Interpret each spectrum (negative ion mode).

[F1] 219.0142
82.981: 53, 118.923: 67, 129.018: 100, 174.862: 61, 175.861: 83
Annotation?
Likely inorganic or metal-containing ion. Elutes at 0.4 min. CE 21.5.

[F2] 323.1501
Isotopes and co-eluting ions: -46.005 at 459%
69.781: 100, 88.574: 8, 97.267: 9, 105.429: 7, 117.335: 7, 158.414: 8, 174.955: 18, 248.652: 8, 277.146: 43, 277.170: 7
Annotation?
The ion is C17H23O6-. This scan alone may not settle the call. Much of the strong signal is not assigned to this ion. Elutes at 1.9 min. CE 21.5.

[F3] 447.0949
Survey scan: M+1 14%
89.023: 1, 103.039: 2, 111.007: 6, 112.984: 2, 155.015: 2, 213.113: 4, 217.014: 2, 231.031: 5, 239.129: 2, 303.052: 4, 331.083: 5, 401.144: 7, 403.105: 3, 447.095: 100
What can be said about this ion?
Best ion formula, uncertain: C21H19O11-. This scan alone may not settle the call. Elutes at 1.0 min. CE 21.5.

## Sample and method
Source: Solanum lycopersicum
MS platform: Thermo Q Exactive Plus Orbitrap
Method: C30 reversed phase, negative mode
Material: roots
Extract: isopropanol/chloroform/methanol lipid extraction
Strain: Moneymaker
Treatment: hypoxia (48 h waterlogging)
This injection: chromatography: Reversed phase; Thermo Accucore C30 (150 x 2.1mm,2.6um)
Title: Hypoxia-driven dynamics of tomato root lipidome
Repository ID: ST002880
